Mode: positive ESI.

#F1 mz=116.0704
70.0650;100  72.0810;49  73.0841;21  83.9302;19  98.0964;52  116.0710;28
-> Ion C5H10NO2+, likely [M+H]+ of C5H9NO2; structure open. Estimated probability 0.85. The spectrum may be mixed. Retention 1097 s. CE 50.
Peak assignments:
  70.0650 = C4H8N+
  72.0810 = C4H10N+
  116.0710 = C5H10NO2+ (precursor)
Chance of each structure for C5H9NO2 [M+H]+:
  Proline, O=C(O)C1CCCN1 0.14
  none of these 0.86

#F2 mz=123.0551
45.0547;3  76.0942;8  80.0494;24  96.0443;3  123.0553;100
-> [M+H]+ of C6H6N2O; a weak lead is Isonicotinamide, NC(=O)c1ccncc1 or something close to it. Estimated probability 0.53. Retention 1097 s. CE 50.
Peak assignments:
  80.0494 = C5H6N+
  96.0443 = C5H6NO+
  123.0553 = C6H7N2O+ (precursor)
Chance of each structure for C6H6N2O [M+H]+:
  Nicotinamide, NC(=O)c1cccnc1 0.30
  Isonicotinamide, NC(=O)c1ccncc1 0.28
  none of these 0.42

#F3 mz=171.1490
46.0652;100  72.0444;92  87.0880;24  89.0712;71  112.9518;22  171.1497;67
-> Ion C9H19N2O+, likely [M+H]+ of C9H18N2O; structure open. Class: Organic carbonic acids and derivatives. Estimated probability 0.81. Retention 1100 s. CE 50.
Peak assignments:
  46.0652 = C2H8N+
  72.0444 = C3H6NO+
  89.0712 = C3H9N2O+
  171.1497 = C9H19N2O+ (precursor)
Chance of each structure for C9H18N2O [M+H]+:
  3-Cyclohexyl-1,1-dimethylurea, CN(C)C(=O)NC1CCCCC1 0.10
  1-Cyclohexyl-3-ethylurea, CCNC(=O)NC1CCCCC1 0.05
  none of these 0.85

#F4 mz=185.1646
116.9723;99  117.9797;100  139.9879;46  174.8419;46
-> Reads as inorganic or metal-containing ion. A better scan would help confirm this. Estimated probability 0.78. The spectrum may be mixed. Retention 1097 s. CE 50.

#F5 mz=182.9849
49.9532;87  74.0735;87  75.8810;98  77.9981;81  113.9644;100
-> Reads as inorganic or metal-containing ion. Estimated probability 0.65. Retention 1097 s. CE 50.

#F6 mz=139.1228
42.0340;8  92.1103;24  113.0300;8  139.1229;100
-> Ion formula probably C8H15N2+. Retention 1097 s. CE 50.

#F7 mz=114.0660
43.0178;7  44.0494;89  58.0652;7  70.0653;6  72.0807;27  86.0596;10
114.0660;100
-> Likely Creatinine, CN1CC(=O)NC1=N (C4H7N3O, [M+H]+). Estimated probability 0.87. Retention 1100 s. CE 50.
Peak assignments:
  43.0178 = C2H3O+
  44.0494 = C2H6N+
  58.0652 = C3H8N+
  114.0660 = C4H8N3O+ (precursor)
Chance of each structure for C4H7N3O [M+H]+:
  Creatinine, CN1CC(=O)NC1=N 0.87
  none of these 0.13

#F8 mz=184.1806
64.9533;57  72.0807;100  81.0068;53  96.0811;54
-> Ion C10H22N3+, likely [M+H]+ of C10H21N3; structure open. Estimated probability 0.79. Retention 1100 s. CE 50.
Peak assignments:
  72.0807 = C4H10N+
  96.0811 = C6H10N+

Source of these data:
Species: Homo sapiens (uninfected)
MS platform: Thermo Orbitrap Exploris 240
Sample: health: uninfected; material: red blood cells; time: 12 h; treatment: vehicle (DMSO); chromatography: HILIC; Atlantis Premier BEH Z-HILIC (100 x 2.1mm, 1.7um)
Title: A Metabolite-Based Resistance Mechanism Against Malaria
